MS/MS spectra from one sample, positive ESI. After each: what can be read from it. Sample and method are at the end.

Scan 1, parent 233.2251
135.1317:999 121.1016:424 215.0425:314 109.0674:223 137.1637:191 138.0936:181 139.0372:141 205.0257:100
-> Ion formula C17H29+; adduct and structure open. A better scan would help confirm this. Some main peaks are unassigned, so the spectrum may be mixed. It comes off at 622 s.

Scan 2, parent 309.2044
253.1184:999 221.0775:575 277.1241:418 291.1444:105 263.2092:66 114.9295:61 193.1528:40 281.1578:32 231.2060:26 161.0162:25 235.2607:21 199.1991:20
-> Ion formula C18H29O4+; adduct and structure open. A better scan would help confirm this. Some main peaks are unassigned, so the spectrum may be mixed. It comes off at 641 s.

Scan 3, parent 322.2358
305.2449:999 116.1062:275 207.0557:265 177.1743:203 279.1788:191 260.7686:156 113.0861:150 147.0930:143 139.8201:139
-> Tentative composition C19H32NO3+. It comes off at 670 s.

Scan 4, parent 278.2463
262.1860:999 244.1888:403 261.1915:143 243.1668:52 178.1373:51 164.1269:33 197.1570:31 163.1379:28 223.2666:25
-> Ion formula C18H32NO+; adduct and structure open. A better scan would help confirm this. Some main peaks are unassigned, so the spectrum may be mixed. It comes off at 639 s.

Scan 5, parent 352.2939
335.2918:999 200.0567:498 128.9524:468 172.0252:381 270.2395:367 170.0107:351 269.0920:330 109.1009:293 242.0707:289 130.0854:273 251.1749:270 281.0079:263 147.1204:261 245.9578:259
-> Tentative composition C20H38N3O2+. A better scan would help confirm this. It comes off at 655 s.

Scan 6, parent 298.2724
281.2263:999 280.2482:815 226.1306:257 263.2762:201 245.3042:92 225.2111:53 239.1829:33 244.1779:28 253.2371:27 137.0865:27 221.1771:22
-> Ion formula C18H36NO2+; adduct and structure open. Some main peaks are unassigned, so the spectrum may be mixed. It comes off at 653 s.

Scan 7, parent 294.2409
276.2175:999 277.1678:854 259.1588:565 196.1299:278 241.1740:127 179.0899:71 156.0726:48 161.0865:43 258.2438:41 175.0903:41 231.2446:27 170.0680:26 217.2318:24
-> Ion formula C18H32NO2+; adduct and structure open. A better scan would help confirm this. Some main peaks are unassigned, so the spectrum may be mixed. It comes off at 646 s.

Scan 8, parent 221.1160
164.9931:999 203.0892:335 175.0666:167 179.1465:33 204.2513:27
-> Ion formula C13H17O3+; adduct and structure open. A better scan would help confirm this. Some main peaks are unassigned, so the spectrum may be mixed. It comes off at 672 s.

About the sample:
Species: Mus musculus
MS platform: LTQ Orbitrap Velos
Run details: extract: MPLEx chloroform/methanol, lipid phase; time: 1 days; method: LC-MS/MS lipidomics, positive mode, C18 150 mm; strain: C57BL/6J; material: brain cortex; treatment: West Nile virus E218A mutant
Data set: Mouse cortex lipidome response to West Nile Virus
Keywords: omics, lipidomics, WNV
Accession: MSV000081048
